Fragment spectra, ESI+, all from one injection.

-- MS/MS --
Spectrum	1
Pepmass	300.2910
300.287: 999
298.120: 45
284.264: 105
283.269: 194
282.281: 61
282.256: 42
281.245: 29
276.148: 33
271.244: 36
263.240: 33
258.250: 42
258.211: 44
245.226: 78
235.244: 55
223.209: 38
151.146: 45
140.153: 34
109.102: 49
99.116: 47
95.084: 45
Neutral losses: H2O to 282.281. Ion formula C18H38NO2+; adduct and structure open. RT 6.8 min.

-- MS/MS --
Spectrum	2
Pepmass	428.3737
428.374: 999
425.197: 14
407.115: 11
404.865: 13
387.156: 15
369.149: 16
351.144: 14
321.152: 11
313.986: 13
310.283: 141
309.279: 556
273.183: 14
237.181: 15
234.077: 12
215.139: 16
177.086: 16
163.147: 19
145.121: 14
Ion formula C25H50NO4+; adduct and structure open. A better scan would help confirm this. RT 6.1 min.

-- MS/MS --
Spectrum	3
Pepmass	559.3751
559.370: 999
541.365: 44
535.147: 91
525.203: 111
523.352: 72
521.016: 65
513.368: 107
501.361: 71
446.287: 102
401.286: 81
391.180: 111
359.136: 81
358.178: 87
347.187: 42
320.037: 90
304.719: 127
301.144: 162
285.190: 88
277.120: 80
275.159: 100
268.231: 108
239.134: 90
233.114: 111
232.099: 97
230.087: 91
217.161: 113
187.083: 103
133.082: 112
Neutral losses: H2O to 541.365, 2 H2O to 523.352, CH2O2 to 513.368. RT 6.2 min.

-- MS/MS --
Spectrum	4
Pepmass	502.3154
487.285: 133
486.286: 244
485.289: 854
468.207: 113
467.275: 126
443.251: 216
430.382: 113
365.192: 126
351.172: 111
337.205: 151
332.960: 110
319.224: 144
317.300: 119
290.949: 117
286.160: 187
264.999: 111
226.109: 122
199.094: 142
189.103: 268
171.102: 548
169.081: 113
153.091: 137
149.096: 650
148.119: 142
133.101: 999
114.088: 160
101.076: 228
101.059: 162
Neutral losses: NH3 to 485.289, H2O + NH3 to 467.275. Ion formula probably C29H44NO6+. RT 6.8 min.

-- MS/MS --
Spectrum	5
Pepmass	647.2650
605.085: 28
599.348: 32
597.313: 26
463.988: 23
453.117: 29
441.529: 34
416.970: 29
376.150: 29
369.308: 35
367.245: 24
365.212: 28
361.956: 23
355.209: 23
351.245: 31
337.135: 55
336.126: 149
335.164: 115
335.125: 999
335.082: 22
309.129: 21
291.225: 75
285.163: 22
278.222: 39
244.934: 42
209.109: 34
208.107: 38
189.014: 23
Ion formula probably C38H40NaO8+. RT 6.1 min.

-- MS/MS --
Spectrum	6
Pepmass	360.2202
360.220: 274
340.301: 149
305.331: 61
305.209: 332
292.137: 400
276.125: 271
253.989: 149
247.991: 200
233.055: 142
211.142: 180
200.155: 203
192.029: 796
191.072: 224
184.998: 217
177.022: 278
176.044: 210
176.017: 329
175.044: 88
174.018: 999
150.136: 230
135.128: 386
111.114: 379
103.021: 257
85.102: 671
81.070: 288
Small ions: 85.102 C6H13+, 81.070 C6H9+. Tentative formulas, best first: C18H34NO4S+ 0.33. RT 6.8 min.

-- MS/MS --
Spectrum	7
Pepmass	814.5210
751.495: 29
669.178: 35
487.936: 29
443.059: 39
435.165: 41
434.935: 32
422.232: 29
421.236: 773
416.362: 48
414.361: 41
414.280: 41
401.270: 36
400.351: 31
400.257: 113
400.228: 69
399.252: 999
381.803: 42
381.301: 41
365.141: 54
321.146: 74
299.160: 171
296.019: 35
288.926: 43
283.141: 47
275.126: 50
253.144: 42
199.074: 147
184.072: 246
Likely Tri(butoxyethyl)phosphate, CCCCOCCOP(=O)(OCCOCCCC)OCCOCCCC or a close isomer (C18H39O7P, [2M+NH4]+). This ion alone may not settle the call. RT 6.0 min.

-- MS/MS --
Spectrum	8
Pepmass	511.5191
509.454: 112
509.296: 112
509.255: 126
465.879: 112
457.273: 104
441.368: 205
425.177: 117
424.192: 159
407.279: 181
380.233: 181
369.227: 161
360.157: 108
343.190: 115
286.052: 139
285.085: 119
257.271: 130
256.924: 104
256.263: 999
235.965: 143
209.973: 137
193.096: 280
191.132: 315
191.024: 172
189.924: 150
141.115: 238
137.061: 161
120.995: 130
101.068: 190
The ion at 256.263 would be the monomer if this is a proton-bound dimer. Tentative formulas, best first: C32H67N2O2+ 0.27. RT 7.1 min.

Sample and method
Sample origin: Homo sapiens
Instrument: maXis
Study design: Saliva from children with severe dental caries and caries-free children was profiled by untargeted LC-MS/MS to check whether small-molecule profiles differ with oral health status. The results were compared with biosynthetic gene clusters predicted from oral metagenomes.
Sample metadata: clinical group: healthy, caries free; material: saliva; dentition stage: Mixed; method: C18 reverse phase, ESI positive, maXis; extract: methanol-water (4:1)
Title: Children Saliva
